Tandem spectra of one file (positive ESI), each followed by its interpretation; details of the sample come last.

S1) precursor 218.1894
218.1894(100.0) = C15H24N+ (precursor) | 216.1737(43.5) | 135.1035(31.1) = C9H13N+• | 162.1273(8.8) = C11H16N+ (loss of C4H8) | 134.0957(6.5) = C9H12N+ (loss of C6H12) | 174.1264(6.2) = C12H16N+ (loss of C3H8) | 148.1109(6.0) = C10H14N+ (loss of C5H10) | 136.1104(5.8) | 188.1425(4.8) = C13H18N+ (loss of C2H6) | 186.1269(4.0) | 200.1423(3.4) | 160.1118(3.0) = C11H14N+ (loss of C4H10) | 175.1258(2.5) | 189.1488(2.4) | 161.1188(2.2) | 201.1479(2.2) | 132.0798(2.2) = C9H10N+ (loss of C6H14)
ID: C15H24N+; most likely C15H23N as [M+H]+. No structure assigned. RT = 5.7 min

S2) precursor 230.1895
230.1893(100.0) = C16H24N+ (precursor) | 200.1423(10.6) = C14H18N+ (loss of C2H6) | 228.1736(10.3) | 214.1576(10.2) = C15H20N+ (loss of CH4) | 215.1650(7.2) = C15H21N+• | 136.1115(2.5) = C9H14N+ (loss of C7H10) | 117.0685(1.6) = C9H9+ | 201.1463(1.4) | 186.1261(1.3) = C13H16N+ (loss of C3H8) | 216.1681(1.2) | 116.0614(1.2) = C9H8+• | 202.1590(1.1) = C14H20N+ (loss of C2H4) | 188.1437(1.1) | 144.0795(0.9) = C10H10N+ (loss of C6H14) | 129.0691(0.9) = C10H9+ | 91.0544(0.8) = C7H7+ | 115.0531(0.7) = C9H7+
ID: C16H24N+; most likely C16H23N as [M+H]+. No structure assigned. RT = 5.7 min.
Candidates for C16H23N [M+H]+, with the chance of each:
- 6% CC1(C)CCN2CCC(C)(C)c3cccc1c32
- 6% 6-propan-2-yl-1,2,3,4,7,8,9,10-octahydrophenanthridine, CC(C)c1nc2c(c3c1CCCC3)CCCC2
- 5% CC1C=C2N3CCCC4=CCC(C1)C42CCC3 (in silico)
- 83% something else

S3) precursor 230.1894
230.1895(100.0) = C16H24N+ (precursor) | 228.1736(12.9) | 214.1577(10.4) = C15H20N+ (loss of CH4) | 200.1425(9.8) = C14H18N+ (loss of C2H6) | 215.1648(7.1) | 136.1115(3.7) = C9H14N+ (loss of C7H10) | 201.1469(2.1) | 186.1268(2.0) = C13H16N+ (loss of C3H8) | 117.0690(1.7) = C9H9+ | 202.1571(1.5) | 188.1413(1.4) | 116.0610(1.3) | 91.0548(1.2) = C7H7+ | 216.1674(1.1) | 144.0808(1.0) = C10H10N+ (loss of C6H14) | 160.1110(1.0) = C11H14N+ (loss of C5H10) | 187.1311(0.9)
ID: C16H24N+; most likely C16H23N as [M+H]+. No structure assigned. RT = 5.8 min.
Candidates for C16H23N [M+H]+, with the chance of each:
- 6% CC1(C)CCN2CCC(C)(C)c3cccc1c32
- 6% 6-propan-2-yl-1,2,3,4,7,8,9,10-octahydrophenanthridine, CC(C)c1nc2c(c3c1CCCC3)CCCC2
- 5% CC1C=C2N3CCCC4=CCC(C1)C42CCC3 (in silico)
- 83% something else

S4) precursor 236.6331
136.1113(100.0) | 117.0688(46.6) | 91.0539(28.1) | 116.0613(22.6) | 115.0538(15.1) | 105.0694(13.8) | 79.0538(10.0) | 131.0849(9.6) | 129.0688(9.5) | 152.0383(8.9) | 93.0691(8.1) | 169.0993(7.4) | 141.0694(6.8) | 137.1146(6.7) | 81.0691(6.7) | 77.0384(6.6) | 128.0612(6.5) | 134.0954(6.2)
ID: Unknown. RT = 5.9 min

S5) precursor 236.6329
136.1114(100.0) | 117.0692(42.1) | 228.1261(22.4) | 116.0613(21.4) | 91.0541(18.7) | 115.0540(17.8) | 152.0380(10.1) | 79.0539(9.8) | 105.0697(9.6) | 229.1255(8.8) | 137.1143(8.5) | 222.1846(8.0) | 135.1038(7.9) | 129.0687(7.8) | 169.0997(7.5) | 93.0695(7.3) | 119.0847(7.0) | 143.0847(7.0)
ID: Unassigned. RT = 6.0 min

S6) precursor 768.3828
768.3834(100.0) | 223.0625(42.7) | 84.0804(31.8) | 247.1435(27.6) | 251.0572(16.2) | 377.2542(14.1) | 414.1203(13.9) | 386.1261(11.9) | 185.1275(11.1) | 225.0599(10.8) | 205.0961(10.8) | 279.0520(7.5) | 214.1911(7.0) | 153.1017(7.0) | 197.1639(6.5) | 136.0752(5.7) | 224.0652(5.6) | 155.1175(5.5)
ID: Low-mass fragments fit 155.1175 C8H15N2O+, 153.1017 C8H13N2O+, 136.0752 C8H10NO+, 84.0804 C5H10N+. RT = 6.0 min

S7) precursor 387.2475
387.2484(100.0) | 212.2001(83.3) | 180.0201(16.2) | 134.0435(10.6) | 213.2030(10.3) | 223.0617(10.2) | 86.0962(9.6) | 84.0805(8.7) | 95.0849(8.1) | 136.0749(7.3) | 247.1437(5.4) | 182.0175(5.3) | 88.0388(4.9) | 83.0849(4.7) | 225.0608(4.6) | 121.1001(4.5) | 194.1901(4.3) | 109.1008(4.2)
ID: Low-mass fragments fit 136.0749 C8H10NO+, 121.1001 C9H13+, 109.1008 C8H13+, 95.0849 C7H11+, 88.0388 C3H6NO2+, 86.0962 C5H12N+, 84.0805 C5H10N+, 83.0849 C6H11+. Ranked ion formulas (unconfirmed): C19H35N2O6+, score 0.21. RT = 6.0 min

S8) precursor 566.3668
566.3674(100.0) = C31H52NO8+ (precursor) | 548.3576(36.9) = C31H50NO7+ (loss of H2O) | 549.3613(11.8) | 530.3465(9.6) = C31H48NO6+ (loss of 2 H2O) | 86.0962(6.2) = C5H12N+ | 162.0754(5.8) = C6H12NO4+ | 564.3513(3.7) | 531.3494(3.7)
ID: Ion formula probably C31H52NO8+. RT = 6.0 min

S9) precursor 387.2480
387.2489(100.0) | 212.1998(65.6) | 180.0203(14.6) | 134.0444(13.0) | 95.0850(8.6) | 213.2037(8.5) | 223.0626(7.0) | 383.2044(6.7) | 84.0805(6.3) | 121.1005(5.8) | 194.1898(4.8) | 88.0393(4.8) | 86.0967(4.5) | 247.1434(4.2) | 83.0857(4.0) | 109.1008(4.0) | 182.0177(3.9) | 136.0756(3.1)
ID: Ranked ion formulas (unconfirmed): C19H35N2O6+, score 0.66. The first would be C19H34N2O6 as [M+H]+. Under C19H35N2O6+: fragments: 212.1998 C13H26NO+, 194.1898 C13H24N+, 136.0756 C8H10NO+, 134.0444 C4H8NO4+, 121.1005 C9H13+, 109.1008 C8H13+, 95.0850 C7H11+, 88.0393 C3H6NO2+, 86.0967 C5H12N+, 84.0805 C5H10N+, 83.0857 C6H11+. RT = 6.1 min

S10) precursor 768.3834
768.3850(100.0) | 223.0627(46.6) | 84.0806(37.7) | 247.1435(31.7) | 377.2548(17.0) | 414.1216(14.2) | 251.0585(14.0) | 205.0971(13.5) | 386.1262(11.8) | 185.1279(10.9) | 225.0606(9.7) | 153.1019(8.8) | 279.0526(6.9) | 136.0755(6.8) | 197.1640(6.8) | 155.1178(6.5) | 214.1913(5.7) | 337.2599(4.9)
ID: Low-mass fragments fit 155.1178 C8H15N2O+, 153.1019 C8H13N2O+, 136.0755 C8H10NO+, 84.0806 C5H10N+. RT = 6.1 min

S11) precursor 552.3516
552.3535(100.0) = C30H50NO8+ (precursor) | 534.3423(32.1) = C30H48NO7+ (loss of H2O) | 535.3445(10.7) | 516.3325(6.0) | 86.0962(5.8) = C5H12N+ | 162.0750(4.3) = C6H12NO4+
ID: Ion formula probably C30H50NO8+. RT = 6.1 min.
Candidates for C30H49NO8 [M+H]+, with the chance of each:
- 25% CC(CCC(=O)O)C1CCC2C3C(O)CC4CC(NC(CCCC(=O)O)C(=O)O)CCC4(C)C3CC(O)C12C
- 75% something else

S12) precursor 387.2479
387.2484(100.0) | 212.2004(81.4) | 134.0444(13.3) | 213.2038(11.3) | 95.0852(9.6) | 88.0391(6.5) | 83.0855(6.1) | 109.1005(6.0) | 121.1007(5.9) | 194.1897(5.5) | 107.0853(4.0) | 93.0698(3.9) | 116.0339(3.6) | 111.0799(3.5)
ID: Low-mass fragments fit 121.1007 C9H13+, 109.1005 C8H13+, 95.0852 C7H11+, 88.0391 C3H6NO2+, 83.0855 C6H11+. Ranked ion formulas (unconfirmed): C19H35N2O6+, score 0.40. RT = 6.1 min

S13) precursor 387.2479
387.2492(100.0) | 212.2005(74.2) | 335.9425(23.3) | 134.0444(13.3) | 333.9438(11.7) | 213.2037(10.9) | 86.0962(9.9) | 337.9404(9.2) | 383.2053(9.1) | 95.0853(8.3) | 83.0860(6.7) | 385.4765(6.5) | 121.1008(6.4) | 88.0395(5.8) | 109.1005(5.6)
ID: Low-mass fragments fit 121.1008 C9H13+, 109.1005 C8H13+, 95.0853 C7H11+, 88.0395 C3H6NO2+, 86.0962 C5H12N+. RT = 6.2 min

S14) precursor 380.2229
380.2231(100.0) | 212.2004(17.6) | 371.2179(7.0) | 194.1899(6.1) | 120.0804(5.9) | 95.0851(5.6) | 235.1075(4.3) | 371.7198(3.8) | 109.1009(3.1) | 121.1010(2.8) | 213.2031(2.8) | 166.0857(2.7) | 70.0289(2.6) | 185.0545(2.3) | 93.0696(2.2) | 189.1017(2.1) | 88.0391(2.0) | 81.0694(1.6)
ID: Low-mass fragments fit 121.1010 C9H13+, 120.0804 C8H10N+, 109.1009 C8H13+, 95.0851 C7H11+, 93.0696 C7H9+, 88.0391 C3H6NO2+, 81.0694 C6H9+, 70.0289 C3H4NO+. RT = 6.4 min

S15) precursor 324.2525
324.2529(100.0) = C19H34NO3+ (precursor) | 321.9896(16.3) | 140.0703(11.5) = C7H10NO2+ | 166.0861(7.5) = C9H12NO2+ | 322.2379(5.3) | 126.0549(4.2) = C6H8NO2+
ID: Ion formula probably C19H34NO3+. RT = 6.4 min

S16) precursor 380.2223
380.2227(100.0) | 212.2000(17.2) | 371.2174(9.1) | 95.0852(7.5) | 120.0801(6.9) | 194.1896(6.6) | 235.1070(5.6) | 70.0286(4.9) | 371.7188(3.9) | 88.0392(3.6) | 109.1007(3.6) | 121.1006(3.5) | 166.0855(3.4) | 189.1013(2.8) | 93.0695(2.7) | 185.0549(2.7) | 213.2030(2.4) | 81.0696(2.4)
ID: Low-mass fragments fit 121.1006 C9H13+, 120.0801 C8H10N+, 109.1007 C8H13+, 95.0852 C7H11+, 93.0695 C7H9+, 88.0392 C3H6NO2+, 81.0696 C6H9+, 70.0286 C3H4NO+. RT = 6.4 min

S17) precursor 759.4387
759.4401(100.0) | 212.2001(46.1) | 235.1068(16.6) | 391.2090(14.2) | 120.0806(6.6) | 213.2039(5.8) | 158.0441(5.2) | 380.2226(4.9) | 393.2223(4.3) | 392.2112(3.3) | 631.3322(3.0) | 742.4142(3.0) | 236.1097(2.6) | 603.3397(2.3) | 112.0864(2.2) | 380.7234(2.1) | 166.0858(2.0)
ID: Low-mass fragments fit 158.0441 C6H8NO4+, 120.0806 C8H10N+. Ranked ion formulas (unconfirmed): C36H63N4O13+, score 0.10. RT = 6.4 min

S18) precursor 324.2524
324.2526(100.0) = C19H34NO3+ (precursor) | 140.0700(16.6) = C7H10NO2+ | 321.9893(13.9) | 166.0852(8.6) = C9H12NO2+ | 322.2369(7.3) | 128.0699(4.8) = C6H10NO2+ | 154.0493(4.2) = C7H8NO3+
ID: Ion formula probably C19H34NO3+. RT = 6.4 min

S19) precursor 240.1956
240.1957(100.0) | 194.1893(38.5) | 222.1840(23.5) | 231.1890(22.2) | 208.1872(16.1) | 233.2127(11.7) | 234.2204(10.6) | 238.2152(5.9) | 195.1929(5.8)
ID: Ion formula probably C14H26NO2+. RT = 6.4 min

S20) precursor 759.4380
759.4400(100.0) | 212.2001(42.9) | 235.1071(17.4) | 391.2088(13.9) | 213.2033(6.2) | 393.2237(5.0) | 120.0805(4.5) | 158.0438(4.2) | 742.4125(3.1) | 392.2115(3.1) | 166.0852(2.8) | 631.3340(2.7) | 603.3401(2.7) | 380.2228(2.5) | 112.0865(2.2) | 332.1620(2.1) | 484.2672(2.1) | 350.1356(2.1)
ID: Low-mass fragments fit 120.0805 C8H10N+, 112.0865 C5H10N3+. RT = 6.4 min

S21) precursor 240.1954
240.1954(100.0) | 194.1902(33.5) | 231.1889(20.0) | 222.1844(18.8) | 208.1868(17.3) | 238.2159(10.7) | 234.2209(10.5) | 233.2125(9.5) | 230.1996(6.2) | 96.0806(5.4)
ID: Ion formula probably C14H26NO2+. RT = 6.4 min

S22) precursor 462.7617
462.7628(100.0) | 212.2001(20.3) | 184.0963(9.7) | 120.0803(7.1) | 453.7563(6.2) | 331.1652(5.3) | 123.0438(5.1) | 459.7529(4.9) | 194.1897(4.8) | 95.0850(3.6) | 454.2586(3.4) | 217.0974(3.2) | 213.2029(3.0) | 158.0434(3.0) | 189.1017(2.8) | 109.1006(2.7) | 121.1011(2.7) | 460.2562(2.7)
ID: Low-mass fragments fit 123.0438 C7H7O2+, 121.1011 C9H13+, 120.0803 C8H10N+, 109.1006 C8H13+, 95.0850 C7H11+. RT = 6.4 min

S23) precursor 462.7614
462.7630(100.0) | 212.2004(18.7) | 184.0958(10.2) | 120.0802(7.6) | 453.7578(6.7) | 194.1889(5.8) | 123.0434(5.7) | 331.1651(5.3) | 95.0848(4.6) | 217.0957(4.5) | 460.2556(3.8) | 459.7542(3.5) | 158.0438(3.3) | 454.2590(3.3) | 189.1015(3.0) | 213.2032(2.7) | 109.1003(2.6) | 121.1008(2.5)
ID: Low-mass fragments fit 123.0434 C7H7O2+, 121.1008 C9H13+, 120.0802 C8H10N+, 109.1003 C8H13+, 95.0848 C7H11+. RT = 6.4 min

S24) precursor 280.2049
280.2057(100.0) = C20H26N+ (precursor) | 189.1503(28.9) = C13H19N+• | 174.1275(15.6) = C12H16N+ | 188.1432(7.6) = C13H18N+ (loss of C7H8) | 153.1258(6.9) | 187.1215(5.7) | 190.1527(3.4)
ID: C20H26N+; most likely C20H25N as [M+H]+. No structure assigned. RT = 6.5 min

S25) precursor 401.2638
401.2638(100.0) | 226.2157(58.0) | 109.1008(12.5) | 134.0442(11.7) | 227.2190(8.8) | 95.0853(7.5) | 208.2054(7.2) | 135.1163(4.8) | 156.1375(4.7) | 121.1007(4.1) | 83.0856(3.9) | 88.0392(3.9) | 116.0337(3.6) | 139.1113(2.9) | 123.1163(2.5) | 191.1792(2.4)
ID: Ranked ion formulas (unconfirmed): C20H37N2O6+, score 0.66. The first would be C20H36N2O6 as [M+H]+. Under C20H37N2O6+: fragments: 226.2157 C14H28NO+, 208.2054 C14H26N+, 191.1792 C14H23+, 156.1375 C9H18NO+, 139.1113 C9H15O+, 135.1163 C10H15+, 134.0442 C4H8NO4+, 123.1163 C9H15+, 121.1007 C9H13+, 116.0337 C4H6NO3+, 109.1008 C8H13+, 95.0853 C7H11+, 88.0392 C3H6NO2+, 83.0856 C6H11+. RT = 6.5 min

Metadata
Source: Discodermia (sponge)
Material: frozen sponge tissue
Method: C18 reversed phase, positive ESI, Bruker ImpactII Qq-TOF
Setting: Solomon Islands
Extract: dichloromethane-methanol (1:1)
Title: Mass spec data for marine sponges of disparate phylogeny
Tags: Marine sponge, Natural products
